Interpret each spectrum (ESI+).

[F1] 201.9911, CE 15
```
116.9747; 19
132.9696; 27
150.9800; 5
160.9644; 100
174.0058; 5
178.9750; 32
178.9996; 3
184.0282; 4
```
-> Reads as inorganic or metal-containing ion.

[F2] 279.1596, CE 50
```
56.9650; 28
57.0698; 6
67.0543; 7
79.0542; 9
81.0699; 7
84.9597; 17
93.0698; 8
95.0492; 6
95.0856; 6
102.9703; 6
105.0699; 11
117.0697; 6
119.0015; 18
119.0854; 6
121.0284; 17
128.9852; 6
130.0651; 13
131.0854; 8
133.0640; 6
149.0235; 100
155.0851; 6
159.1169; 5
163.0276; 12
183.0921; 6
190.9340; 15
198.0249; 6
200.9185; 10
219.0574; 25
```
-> Tentatively Dibutyl phthalate, CCCCOC(=O)c1ccccc1C(=O)OCCCC or a related isomer (C16H22O4, [M+H]+). Some main peaks are unassigned, so the spectrum may be mixed.

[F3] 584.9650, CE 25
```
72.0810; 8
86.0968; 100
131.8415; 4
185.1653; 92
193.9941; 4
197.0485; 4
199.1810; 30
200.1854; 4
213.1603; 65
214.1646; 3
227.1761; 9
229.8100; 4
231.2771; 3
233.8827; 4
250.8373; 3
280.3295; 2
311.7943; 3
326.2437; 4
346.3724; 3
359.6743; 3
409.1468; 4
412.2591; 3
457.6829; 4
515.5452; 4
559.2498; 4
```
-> Low-mass fragments fit 86.0968 C5H12N+, 72.0810 C4H10N+.

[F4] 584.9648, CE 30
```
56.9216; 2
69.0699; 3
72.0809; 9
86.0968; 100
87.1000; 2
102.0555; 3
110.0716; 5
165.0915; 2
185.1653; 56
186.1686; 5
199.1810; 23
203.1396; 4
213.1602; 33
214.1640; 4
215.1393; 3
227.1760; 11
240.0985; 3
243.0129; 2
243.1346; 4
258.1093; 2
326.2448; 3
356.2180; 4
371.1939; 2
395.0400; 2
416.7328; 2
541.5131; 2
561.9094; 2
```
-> Low-mass fragments fit 86.0968 C5H12N+, 72.0809 C4H10N+.

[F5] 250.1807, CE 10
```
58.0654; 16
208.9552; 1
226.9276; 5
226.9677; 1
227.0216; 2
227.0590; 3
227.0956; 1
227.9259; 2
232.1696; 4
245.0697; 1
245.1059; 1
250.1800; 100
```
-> [M+H]+ of C15H23NO2; best candidate, uncertain: N,O-Desmethyltramadol, CN(C)CC1CCCCC1(O)c1cccc(O)c1.
Fragment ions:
- m/z 58.0654 C3H8N+
- m/z 232.1696 C15H22NO+
- m/z 250.1800 C15H24NO2+ precursor
Chance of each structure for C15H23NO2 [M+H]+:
- N,O-Desmethyltramadol, CN(C)CC1CCCCC1(O)c1cccc(O)c1, p=0.69
- not listed, p=0.31

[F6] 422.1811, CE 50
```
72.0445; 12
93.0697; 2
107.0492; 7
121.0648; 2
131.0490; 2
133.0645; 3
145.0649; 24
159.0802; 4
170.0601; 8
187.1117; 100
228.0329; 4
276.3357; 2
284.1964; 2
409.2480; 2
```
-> Low-mass fragments fit 107.0492 C7H7O+, 72.0445 C3H6NO+.

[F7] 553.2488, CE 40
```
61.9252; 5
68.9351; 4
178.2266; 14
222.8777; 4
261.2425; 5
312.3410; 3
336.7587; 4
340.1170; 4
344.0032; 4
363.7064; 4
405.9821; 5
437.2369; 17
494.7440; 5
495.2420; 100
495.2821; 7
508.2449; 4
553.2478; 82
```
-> Ranked ion formulas (unconfirmed): C28H43O7P2+, score 0.23.

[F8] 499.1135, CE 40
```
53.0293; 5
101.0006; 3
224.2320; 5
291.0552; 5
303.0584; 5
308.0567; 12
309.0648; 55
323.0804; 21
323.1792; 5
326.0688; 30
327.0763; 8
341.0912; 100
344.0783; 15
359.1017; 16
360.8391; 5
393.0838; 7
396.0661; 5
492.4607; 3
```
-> Losses from the precursor: C6H8O6 to 323.0804. Ranked ion formulas (unconfirmed): C19H23N4O10S+, score 0.10.

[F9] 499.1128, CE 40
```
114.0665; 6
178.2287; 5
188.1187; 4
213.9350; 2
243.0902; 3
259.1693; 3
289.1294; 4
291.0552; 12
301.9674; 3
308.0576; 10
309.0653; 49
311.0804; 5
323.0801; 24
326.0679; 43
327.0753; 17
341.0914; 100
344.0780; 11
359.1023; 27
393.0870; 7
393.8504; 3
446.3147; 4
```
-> Losses from the precursor: C6H8O6 to 323.0801. Low-mass fragments fit 114.0665 C4H8N3O+.

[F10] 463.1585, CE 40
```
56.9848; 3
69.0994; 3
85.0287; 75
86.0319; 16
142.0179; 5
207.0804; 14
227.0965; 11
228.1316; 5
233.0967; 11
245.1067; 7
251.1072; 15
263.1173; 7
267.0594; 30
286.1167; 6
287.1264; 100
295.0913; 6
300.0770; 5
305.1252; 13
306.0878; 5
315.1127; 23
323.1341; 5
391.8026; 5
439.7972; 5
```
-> C21H28NaO10+; most likely C21H28O10 as [M+Na]+. No structure assigned.
Fragment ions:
- m/z 85.0287 C4H5O2+
- m/z 207.0804 C15H11O+
- m/z 233.0967 C17H13O+
- m/z 251.1072 C17H15O2+
- m/z 287.1264 C15H20NaO4+
- m/z 323.1341 C13H23O9+

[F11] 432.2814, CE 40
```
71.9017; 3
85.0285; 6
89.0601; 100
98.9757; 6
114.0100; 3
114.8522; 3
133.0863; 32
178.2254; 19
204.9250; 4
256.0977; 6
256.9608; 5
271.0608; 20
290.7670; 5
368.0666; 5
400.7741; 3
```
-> Tentative composition C18H42NO10+. A better scan would help confirm this.
Fragment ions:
- m/z 85.0285 C4H5O2+
- m/z 89.0601 C4H9O2+
- m/z 133.0863 C6H13O3+

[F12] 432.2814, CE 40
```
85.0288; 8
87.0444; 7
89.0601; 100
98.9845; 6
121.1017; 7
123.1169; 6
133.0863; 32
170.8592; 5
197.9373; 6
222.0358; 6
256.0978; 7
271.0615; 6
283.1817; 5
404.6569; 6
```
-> Likely Nonaethylene glycol, OCCOCCOCCOCCOCCOCCOCCOCCOCCO (C18H38O10, [M+NH4]+).
Fragment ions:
- m/z 85.0288 C4H5O2+
- m/z 87.0444 C4H7O2+
- m/z 89.0601 C4H9O2+ (piece *CCOCCO)
- m/z 121.1017 C9H13+
- m/z 123.1169 C9H15+
- m/z 133.0863 C6H13O3+ (piece *CCOCCOCCO)
Chance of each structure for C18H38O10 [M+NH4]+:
- Nonaethylene glycol, OCCOCCOCCOCCOCCOCCOCCOCCOCCO, p=0.86
- not listed, p=0.14

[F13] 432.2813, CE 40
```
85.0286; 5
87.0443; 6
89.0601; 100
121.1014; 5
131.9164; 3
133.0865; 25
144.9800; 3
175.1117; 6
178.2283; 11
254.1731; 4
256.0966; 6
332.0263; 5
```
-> Likely Nonaethylene glycol, OCCOCCOCCOCCOCCOCCOCCOCCOCCO (C18H38O10, [M+NH4]+).
Fragment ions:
- m/z 85.0286 C4H5O2+
- m/z 87.0443 C4H7O2+
- m/z 89.0601 C4H9O2+ (piece *CCOCCO)
- m/z 121.1014 C9H13+
- m/z 133.0865 C6H13O3+ (piece *CCOCCOCCO)
- m/z 175.1117 C12H15O+
Chance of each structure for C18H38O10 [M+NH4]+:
- Nonaethylene glycol, OCCOCCOCCOCCOCCOCCOCCOCCOCCO, p=0.74
- not listed, p=0.26

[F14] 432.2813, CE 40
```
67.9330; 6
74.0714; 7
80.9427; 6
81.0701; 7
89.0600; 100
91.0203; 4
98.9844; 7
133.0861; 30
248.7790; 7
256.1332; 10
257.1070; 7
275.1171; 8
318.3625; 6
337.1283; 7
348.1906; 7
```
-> Tentative composition C18H42NO10+.
Fragment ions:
- m/z 81.0701 C6H9+
- m/z 89.0600 C4H9O2+
- m/z 133.0861 C6H13O3+

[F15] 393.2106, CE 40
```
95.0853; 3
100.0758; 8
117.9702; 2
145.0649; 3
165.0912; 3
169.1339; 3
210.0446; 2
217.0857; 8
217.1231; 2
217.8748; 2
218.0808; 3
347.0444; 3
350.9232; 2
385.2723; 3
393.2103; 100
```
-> The ion is C16H34NaO9+. This ion alone may not settle the call.

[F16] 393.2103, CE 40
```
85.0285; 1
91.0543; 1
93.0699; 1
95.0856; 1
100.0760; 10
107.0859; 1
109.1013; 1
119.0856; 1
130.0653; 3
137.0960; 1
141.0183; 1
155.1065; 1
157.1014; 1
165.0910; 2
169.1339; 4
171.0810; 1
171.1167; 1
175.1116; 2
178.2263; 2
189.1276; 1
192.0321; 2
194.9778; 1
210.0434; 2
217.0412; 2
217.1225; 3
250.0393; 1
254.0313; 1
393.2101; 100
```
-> The ion is C16H34NaO9+. This ion alone may not settle the call.

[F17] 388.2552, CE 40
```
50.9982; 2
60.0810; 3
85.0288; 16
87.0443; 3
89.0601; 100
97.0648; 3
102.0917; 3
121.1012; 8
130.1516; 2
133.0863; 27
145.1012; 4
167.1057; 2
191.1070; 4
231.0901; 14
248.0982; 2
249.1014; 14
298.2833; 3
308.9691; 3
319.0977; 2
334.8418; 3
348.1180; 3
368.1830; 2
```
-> Likely Octaethylene glycol, OCCOCCOCCOCCOCCOCCOCCOCCO (C16H34O9, [M+NH4]+).
Fragment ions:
- m/z 85.0288 C4H5O2+
- m/z 89.0601 C4H9O2+ (piece *CCOCCO)
- m/z 121.1012 C9H13+
- m/z 133.0863 C6H13O3+ (piece *CCOCCOCCO)
- m/z 145.1012 C11H13+
Chance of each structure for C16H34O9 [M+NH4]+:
- Octaethylene glycol, OCCOCCOCCOCCOCCOCCOCCOCCO, p=0.83
- not listed, p=0.17

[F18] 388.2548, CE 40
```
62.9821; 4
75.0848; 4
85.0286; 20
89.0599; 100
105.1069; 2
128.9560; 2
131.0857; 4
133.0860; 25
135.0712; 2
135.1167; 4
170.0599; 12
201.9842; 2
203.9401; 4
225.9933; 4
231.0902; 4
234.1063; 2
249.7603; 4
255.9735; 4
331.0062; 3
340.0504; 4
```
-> Likely Octaethylene glycol, OCCOCCOCCOCCOCCOCCOCCOCCO (C16H34O9, [M+NH4]+).
Fragment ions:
- m/z 85.0286 C4H5O2+
- m/z 89.0599 C4H9O2+ (piece *CCOCCO)
- m/z 133.0860 C6H13O3+ (piece *CCOCCOCCO)
- m/z 135.1167 C10H15+
Chance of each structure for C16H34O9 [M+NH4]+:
- Octaethylene glycol, OCCOCCOCCOCCOCCOCCOCCOCCO, p=0.83
- not listed, p=0.17

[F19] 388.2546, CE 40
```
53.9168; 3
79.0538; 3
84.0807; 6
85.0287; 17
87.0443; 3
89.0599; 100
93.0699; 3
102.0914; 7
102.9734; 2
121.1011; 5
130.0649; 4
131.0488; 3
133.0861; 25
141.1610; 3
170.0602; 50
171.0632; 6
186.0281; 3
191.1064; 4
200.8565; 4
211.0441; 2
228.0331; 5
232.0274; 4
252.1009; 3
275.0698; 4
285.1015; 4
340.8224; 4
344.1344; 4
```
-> Likely Octaethylene glycol, OCCOCCOCCOCCOCCOCCOCCOCCO (C16H34O9, [M+NH4]+).
Fragment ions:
- m/z 85.0287 C4H5O2+
- m/z 89.0599 C4H9O2+ (piece *CCOCCO)
- m/z 121.1011 C9H13+
- m/z 133.0861 C6H13O3+ (piece *CCOCCOCCO)
Chance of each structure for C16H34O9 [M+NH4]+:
- Octaethylene glycol, OCCOCCOCCOCCOCCOCCOCCOCCO, p=0.83
- not listed, p=0.17

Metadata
Study organism: Homo sapiens
Study: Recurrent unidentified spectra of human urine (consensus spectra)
